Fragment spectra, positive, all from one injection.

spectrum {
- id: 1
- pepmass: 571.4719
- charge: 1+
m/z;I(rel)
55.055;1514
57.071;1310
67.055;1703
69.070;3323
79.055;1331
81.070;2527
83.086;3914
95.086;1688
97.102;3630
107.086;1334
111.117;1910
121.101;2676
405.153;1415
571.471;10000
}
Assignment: Tentative composition C37H63O4+. Observed at 384 s.
Peak assignments: 55.055: C4H7+ | 57.071: C4H9+ | 67.055: C5H7+ | 69.070: C5H9+ | 79.055: C6H7+ | 81.070: C6H9+ | 83.086: C6H11+ | 95.086: C7H11+ | 97.102: C7H13+ | 107.086: C8H11+ | 111.117: C8H15+ | 121.101: C9H13+ | 571.471: C37H63O4+ precursor

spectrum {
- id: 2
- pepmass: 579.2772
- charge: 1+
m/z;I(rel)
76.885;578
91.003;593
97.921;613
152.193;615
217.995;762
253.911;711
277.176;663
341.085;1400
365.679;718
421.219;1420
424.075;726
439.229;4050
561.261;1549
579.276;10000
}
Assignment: Ion C28H44NaO11+, likely [M+Na]+ of C28H44O11; structure open. A better scan would help confirm this. Observed at 382 s.
Peak assignments: 91.003: C2H3O4+ | 277.176: C15H26NaO3+ | 341.085: C13H18NaO9+ | 421.219: C21H34NaO7+ loss of C7H10O4 | 439.229: C21H36NaO8+ loss of C7H8O3 | 579.276: C28H44NaO11+ precursor

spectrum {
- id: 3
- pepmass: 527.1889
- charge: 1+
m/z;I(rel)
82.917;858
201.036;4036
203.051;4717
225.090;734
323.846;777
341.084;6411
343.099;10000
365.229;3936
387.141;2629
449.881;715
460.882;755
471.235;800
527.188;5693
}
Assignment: Ion C26H32NaO10+, likely [M+Na]+ of C26H32O10; structure open. Observed at 389 s.
Peak assignments: 201.036: C6H10NaO6+ | 225.090: C13H14NaO2+ | 341.084: C13H18NaO9+ loss of C13H14O | 343.099: C13H20NaO9+ loss of C13H12O | 387.141: C19H24NaO7+ loss of C7H8O3 | 527.188: C26H32NaO10+ precursor

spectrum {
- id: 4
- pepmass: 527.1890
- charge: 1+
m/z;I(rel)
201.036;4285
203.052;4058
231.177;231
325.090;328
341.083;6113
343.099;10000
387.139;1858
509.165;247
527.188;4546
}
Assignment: Ion C26H32NaO10+, likely [M+Na]+ of C26H32O10; structure open. Observed at 388 s.
Peak assignments: 201.036: C6H10NaO6+ | 203.052: C6H12NaO6+ | 341.083: C13H18NaO9+ loss of C13H14O | 343.099: C13H20NaO9+ loss of C13H12O | 527.188: C26H32NaO10+ precursor

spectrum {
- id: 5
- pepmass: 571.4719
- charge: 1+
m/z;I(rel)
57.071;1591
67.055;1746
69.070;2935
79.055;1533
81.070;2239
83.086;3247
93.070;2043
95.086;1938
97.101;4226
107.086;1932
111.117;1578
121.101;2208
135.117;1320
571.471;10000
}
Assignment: Tentative composition C37H63O4+. Observed at 390 s.
Peak assignments: 57.071: C4H9+ | 67.055: C5H7+ | 69.070: C5H9+ | 79.055: C6H7+ | 81.070: C6H9+ | 83.086: C6H11+ | 93.070: C7H9+ | 95.086: C7H11+ | 97.101: C7H13+ | 107.086: C8H11+ | 111.117: C8H15+ | 121.101: C9H13+ | 135.117: C10H15+ | 571.471: C37H63O4+ precursor

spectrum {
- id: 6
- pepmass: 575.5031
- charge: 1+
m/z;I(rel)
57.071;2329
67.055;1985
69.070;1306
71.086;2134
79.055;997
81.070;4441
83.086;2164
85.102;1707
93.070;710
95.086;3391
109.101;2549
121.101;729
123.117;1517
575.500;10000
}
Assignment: Ion C37H67O4+, likely [M+H-H2O]+ of C37H68O5; structure open. Observed at 385 s.
Peak assignments: 57.071: C4H9+ | 67.055: C5H7+ | 69.070: C5H9+ | 71.086: C5H11+ | 79.055: C6H7+ | 81.070: C6H9+ | 83.086: C6H11+ | 85.102: C6H13+ | 93.070: C7H9+ | 95.086: C7H11+ | 109.101: C8H13+ | 121.101: C9H13+ | 123.117: C9H15+ | 575.500: C37H67O4+ precursor

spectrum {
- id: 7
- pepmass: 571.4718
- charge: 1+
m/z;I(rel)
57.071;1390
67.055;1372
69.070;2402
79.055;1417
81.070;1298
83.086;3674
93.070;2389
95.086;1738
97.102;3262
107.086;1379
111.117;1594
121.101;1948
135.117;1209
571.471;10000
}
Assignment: Tentative composition C37H63O4+. Observed at 389 s.
Peak assignments: 57.071: C4H9+ | 67.055: C5H7+ | 69.070: C5H9+ | 79.055: C6H7+ | 81.070: C6H9+ | 83.086: C6H11+ | 93.070: C7H9+ | 95.086: C7H11+ | 97.102: C7H13+ | 107.086: C8H11+ | 111.117: C8H15+ | 121.101: C9H13+ | 135.117: C10H15+ | 571.471: C37H63O4+ precursor

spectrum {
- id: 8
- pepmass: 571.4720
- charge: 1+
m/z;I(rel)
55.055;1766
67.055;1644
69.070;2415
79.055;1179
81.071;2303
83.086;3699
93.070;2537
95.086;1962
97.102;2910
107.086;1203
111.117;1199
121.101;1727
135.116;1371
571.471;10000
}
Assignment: Tentative composition C37H63O4+. Observed at 387 s.
Peak assignments: 55.055: C4H7+ | 67.055: C5H7+ | 69.070: C5H9+ | 79.055: C6H7+ | 81.071: C6H9+ | 83.086: C6H11+ | 93.070: C7H9+ | 95.086: C7H11+ | 97.102: C7H13+ | 107.086: C8H11+ | 111.117: C8H15+ | 121.101: C9H13+ | 135.116: C10H15+ | 571.471: C37H63O4+ precursor

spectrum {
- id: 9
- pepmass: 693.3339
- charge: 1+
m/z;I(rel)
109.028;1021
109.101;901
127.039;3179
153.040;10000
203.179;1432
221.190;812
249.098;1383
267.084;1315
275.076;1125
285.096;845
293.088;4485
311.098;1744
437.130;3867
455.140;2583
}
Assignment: Tentative composition C32H53O16+. Observed at 394 s.
Peak assignments: 109.028: C6H5O2+ | 109.101: C8H13+ | 127.039: C6H7O3+ | 153.040: C4H9O6+ | 203.179: C15H23+ | 221.190: C15H25O+ | 249.098: C10H17O7+ | 275.076: C11H15O8+ | 293.088: C11H17O9+ | 311.098: C11H19O10+ | 437.130: C17H25O13+ | 455.140: C17H27O14+

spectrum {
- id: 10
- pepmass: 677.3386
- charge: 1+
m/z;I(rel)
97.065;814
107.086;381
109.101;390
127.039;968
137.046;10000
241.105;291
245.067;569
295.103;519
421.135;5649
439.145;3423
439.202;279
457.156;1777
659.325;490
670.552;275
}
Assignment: By mass alone: 97.065 C6H9O+. Tentative formulas, best first: C33H49N4O11+ 0.16. Observed at 396 s.

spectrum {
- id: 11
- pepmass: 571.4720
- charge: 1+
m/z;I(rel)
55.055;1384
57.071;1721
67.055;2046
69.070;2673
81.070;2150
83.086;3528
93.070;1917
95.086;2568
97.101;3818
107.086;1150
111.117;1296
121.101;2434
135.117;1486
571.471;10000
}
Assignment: Tentative composition C37H63O4+. Observed at 386 s.
Peak assignments: 55.055: C4H7+ | 57.071: C4H9+ | 67.055: C5H7+ | 69.070: C5H9+ | 81.070: C6H9+ | 83.086: C6H11+ | 93.070: C7H9+ | 95.086: C7H11+ | 97.101: C7H13+ | 107.086: C8H11+ | 111.117: C8H15+ | 121.101: C9H13+ | 135.117: C10H15+ | 571.471: C37H63O4+ precursor

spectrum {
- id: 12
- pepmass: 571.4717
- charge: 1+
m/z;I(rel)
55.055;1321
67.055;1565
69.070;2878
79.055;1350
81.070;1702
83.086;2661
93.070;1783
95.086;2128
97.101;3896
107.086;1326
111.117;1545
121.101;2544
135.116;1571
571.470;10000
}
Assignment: Tentative composition C37H63O4+. Observed at 383 s.
Peak assignments: 55.055: C4H7+ | 67.055: C5H7+ | 69.070: C5H9+ | 79.055: C6H7+ | 81.070: C6H9+ | 83.086: C6H11+ | 93.070: C7H9+ | 95.086: C7H11+ | 97.101: C7H13+ | 107.086: C8H11+ | 111.117: C8H15+ | 121.101: C9H13+ | 135.116: C10H15+ | 571.470: C37H63O4+ precursor

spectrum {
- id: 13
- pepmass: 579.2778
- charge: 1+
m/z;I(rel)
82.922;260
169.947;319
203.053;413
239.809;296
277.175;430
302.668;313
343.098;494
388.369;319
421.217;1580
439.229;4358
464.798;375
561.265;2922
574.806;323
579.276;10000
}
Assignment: Ion C28H44NaO11+, likely [M+Na]+ of C28H44O11; structure open. A better scan would help confirm this. Observed at 381 s.
Peak assignments: 203.053: C6H12NaO6+ | 439.229: C21H36NaO8+ loss of C7H8O3 | 561.265: C28H42NaO10+ loss of H2O | 579.276: C28H44NaO11+ precursor

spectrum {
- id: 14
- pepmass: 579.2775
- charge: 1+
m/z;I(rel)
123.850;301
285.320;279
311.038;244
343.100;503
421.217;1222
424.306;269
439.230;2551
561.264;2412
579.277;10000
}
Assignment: Ion formula C28H44NaO11+; adduct and structure open. A better scan would help confirm this. Observed at 385 s.

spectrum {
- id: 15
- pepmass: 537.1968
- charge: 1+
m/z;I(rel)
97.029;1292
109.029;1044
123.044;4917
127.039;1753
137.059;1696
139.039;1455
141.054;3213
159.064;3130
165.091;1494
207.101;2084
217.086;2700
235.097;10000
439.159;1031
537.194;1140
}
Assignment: Tentative composition C26H33O12+. Observed at 387 s.
Peak assignments: 97.029: C5H5O2+ | 109.029: C6H5O2+ | 123.044: C7H7O2+ | 127.039: C6H7O3+ | 137.059: C8H9O2+ | 139.039: C7H7O3+ | 141.054: C7H9O3+ | 159.064: C7H11O4+ | 165.091: C10H13O2+ | 207.101: C12H15O3+ | 217.086: C13H13O3+ | 235.097: C13H15O4+ | 439.159: C21H27O10+ loss of C5H6O2 | 537.194: C26H33O12+ precursor

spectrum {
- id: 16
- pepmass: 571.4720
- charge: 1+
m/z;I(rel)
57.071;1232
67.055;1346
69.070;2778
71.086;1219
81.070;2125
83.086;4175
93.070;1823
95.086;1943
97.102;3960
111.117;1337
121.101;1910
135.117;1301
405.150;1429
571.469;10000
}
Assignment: Tentative composition C37H63O4+. Observed at 385 s.
Peak assignments: 57.071: C4H9+ | 67.055: C5H7+ | 69.070: C5H9+ | 71.086: C5H11+ | 81.070: C6H9+ | 83.086: C6H11+ | 93.070: C7H9+ | 95.086: C7H11+ | 97.102: C7H13+ | 111.117: C8H15+ | 121.101: C9H13+ | 135.117: C10H15+ | 571.469: C37H63O4+ precursor

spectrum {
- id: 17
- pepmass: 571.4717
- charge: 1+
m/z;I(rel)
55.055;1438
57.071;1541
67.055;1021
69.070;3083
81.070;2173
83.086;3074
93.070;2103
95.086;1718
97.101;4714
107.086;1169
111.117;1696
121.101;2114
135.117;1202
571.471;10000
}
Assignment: Tentative composition C37H63O4+. Observed at 383 s.
Peak assignments: 55.055: C4H7+ | 57.071: C4H9+ | 67.055: C5H7+ | 69.070: C5H9+ | 81.070: C6H9+ | 83.086: C6H11+ | 93.070: C7H9+ | 95.086: C7H11+ | 97.101: C7H13+ | 107.086: C8H11+ | 111.117: C8H15+ | 121.101: C9H13+ | 135.117: C10H15+ | 571.471: C37H63O4+ precursor

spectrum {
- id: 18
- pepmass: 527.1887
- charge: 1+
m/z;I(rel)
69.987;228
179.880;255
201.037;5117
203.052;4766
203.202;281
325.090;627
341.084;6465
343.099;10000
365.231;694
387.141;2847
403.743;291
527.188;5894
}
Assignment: Ion C26H32NaO10+, likely [M+Na]+ of C26H32O10; structure open. Observed at 391 s.
Peak assignments: 201.037: C6H10NaO6+ | 203.052: C6H12NaO6+ | 325.090: C13H18NaO8+ | 341.084: C13H18NaO9+ loss of C13H14O | 343.099: C13H20NaO9+ loss of C13H12O | 387.141: C19H24NaO7+ loss of C7H8O3 | 527.188: C26H32NaO10+ precursor

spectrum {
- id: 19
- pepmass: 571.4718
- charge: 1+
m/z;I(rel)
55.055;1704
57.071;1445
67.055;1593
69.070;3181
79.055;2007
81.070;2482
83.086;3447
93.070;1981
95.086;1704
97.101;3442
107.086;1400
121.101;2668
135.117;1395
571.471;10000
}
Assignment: Tentative composition C37H63O4+. Observed at 395 s.
Peak assignments: 55.055: C4H7+ | 57.071: C4H9+ | 67.055: C5H7+ | 69.070: C5H9+ | 79.055: C6H7+ | 81.070: C6H9+ | 83.086: C6H11+ | 93.070: C7H9+ | 95.086: C7H11+ | 97.101: C7H13+ | 107.086: C8H11+ | 121.101: C9H13+ | 135.117: C10H15+ | 571.471: C37H63O4+ precursor

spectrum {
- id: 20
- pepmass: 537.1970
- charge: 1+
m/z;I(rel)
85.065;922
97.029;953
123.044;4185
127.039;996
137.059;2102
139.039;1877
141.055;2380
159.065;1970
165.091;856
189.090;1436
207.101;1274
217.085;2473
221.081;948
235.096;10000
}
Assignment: Tentative composition C26H33O12+. Observed at 388 s.
Peak assignments: 85.065: C5H9O+ | 97.029: C5H5O2+ | 123.044: C7H7O2+ | 127.039: C6H7O3+ | 137.059: C8H9O2+ | 139.039: C7H7O3+ | 141.055: C7H9O3+ | 159.065: C7H11O4+ | 165.091: C10H13O2+ | 189.090: C12H13O2+ | 207.101: C12H15O3+ | 217.085: C13H13O3+ | 221.081: C12H13O4+ | 235.096: C13H15O4+

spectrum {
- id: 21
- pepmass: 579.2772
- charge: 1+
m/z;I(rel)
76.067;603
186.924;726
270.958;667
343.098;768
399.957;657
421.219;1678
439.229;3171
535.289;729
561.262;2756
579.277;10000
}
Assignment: Tentative composition C28H44NaO11+. A better scan would help confirm this. Observed at 386 s.

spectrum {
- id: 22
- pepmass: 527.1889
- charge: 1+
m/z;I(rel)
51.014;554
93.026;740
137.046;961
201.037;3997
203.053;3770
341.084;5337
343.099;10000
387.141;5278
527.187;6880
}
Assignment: Ion C26H32NaO10+, likely [M+Na]+ of C26H32O10; structure open. Observed at 392 s.
Peak assignments: 201.037: C6H10NaO6+ | 203.053: C6H12NaO6+ | 341.084: C13H18NaO9+ loss of C13H14O | 343.099: C13H20NaO9+ loss of C13H12O | 387.141: C19H24NaO7+ loss of C7H8O3 | 527.187: C26H32NaO10+ precursor

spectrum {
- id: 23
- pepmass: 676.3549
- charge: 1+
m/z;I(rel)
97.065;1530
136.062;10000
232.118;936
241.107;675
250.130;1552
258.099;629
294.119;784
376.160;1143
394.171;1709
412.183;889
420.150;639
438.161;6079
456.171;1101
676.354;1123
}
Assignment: Tentative composition C32H54NO14+. This ion alone may not settle the call. Observed at 383 s.
Peak assignments: 97.065: C6H9O+ | 232.118: C10H18NO5+ | 241.107: C12H17O5+ | 250.130: C10H20NO6+ | 258.099: C11H16NO6+ | 294.119: C11H20NO8+ | 376.160: C16H26NO9+ | 394.171: C16H28NO10+ | 412.183: C16H30NO11+ | 420.150: C17H26NO11+ | 438.161: C17H28NO12+ | 456.171: C17H30NO13+ | 676.354: C32H54NO14+ precursor

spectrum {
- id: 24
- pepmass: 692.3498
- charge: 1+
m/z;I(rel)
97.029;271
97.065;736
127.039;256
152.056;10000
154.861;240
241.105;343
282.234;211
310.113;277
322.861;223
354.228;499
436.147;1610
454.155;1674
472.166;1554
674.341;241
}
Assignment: By mass alone: 97.065 C6H9O+. Observed at 393 s.

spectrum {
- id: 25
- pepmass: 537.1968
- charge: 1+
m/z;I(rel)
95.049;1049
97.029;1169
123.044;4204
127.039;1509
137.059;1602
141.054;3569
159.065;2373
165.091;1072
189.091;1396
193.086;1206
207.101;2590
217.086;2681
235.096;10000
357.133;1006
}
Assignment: Tentative composition C26H33O12+. Observed at 391 s.
Peak assignments: 95.049: C6H7O+ | 97.029: C5H5O2+ | 123.044: C7H7O2+ | 127.039: C6H7O3+ | 137.059: C8H9O2+ | 141.054: C7H9O3+ | 159.065: C7H11O4+ | 165.091: C10H13O2+ | 189.091: C12H13O2+ | 193.086: C11H13O3+ | 207.101: C12H15O3+ | 217.086: C13H13O3+ | 235.096: C13H15O4+ | 357.133: C20H21O6+ loss of C6H12O6

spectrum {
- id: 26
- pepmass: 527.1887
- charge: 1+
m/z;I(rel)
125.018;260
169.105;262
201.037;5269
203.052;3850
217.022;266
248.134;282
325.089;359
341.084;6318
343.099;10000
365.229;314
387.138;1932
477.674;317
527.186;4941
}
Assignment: Ion C26H32NaO10+, likely [M+Na]+ of C26H32O10; structure open. Observed at 389 s.
Peak assignments: 201.037: C6H10NaO6+ | 203.052: C6H12NaO6+ | 341.084: C13H18NaO9+ loss of C13H14O | 343.099: C13H20NaO9+ loss of C13H12O | 527.186: C26H32NaO10+ precursor

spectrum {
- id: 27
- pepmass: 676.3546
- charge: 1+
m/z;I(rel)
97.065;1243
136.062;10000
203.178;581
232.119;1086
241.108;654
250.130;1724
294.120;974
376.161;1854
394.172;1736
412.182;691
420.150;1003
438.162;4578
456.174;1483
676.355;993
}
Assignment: Tentative composition C32H54NO14+. This ion alone may not settle the call. Observed at 382 s.
Peak assignments: 97.065: C6H9O+ | 232.119: C10H18NO5+ | 241.108: C12H17O5+ | 250.130: C10H20NO6+ | 294.120: C11H20NO8+ | 376.161: C16H26NO9+ | 394.172: C16H28NO10+ | 412.182: C16H30NO11+ | 420.150: C17H26NO11+ | 438.162: C17H28NO12+ | 676.355: C32H54NO14+ precursor

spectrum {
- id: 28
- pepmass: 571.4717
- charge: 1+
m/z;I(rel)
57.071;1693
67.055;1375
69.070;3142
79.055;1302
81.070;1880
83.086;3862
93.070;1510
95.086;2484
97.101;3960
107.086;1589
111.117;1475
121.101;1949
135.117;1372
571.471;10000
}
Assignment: Tentative composition C37H63O4+. Observed at 396 s.
Peak assignments: 57.071: C4H9+ | 67.055: C5H7+ | 69.070: C5H9+ | 79.055: C6H7+ | 81.070: C6H9+ | 83.086: C6H11+ | 93.070: C7H9+ | 95.086: C7H11+ | 97.101: C7H13+ | 107.086: C8H11+ | 111.117: C8H15+ | 121.101: C9H13+ | 135.117: C10H15+ | 571.471: C37H63O4+ precursor

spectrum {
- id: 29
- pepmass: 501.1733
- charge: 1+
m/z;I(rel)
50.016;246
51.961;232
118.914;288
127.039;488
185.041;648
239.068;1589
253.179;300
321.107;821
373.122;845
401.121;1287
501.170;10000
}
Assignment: Not annotated. Observed at 386 s.

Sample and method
Source: Chamaemelum nobile
Acquired on: Orbitrap Fusion
Sample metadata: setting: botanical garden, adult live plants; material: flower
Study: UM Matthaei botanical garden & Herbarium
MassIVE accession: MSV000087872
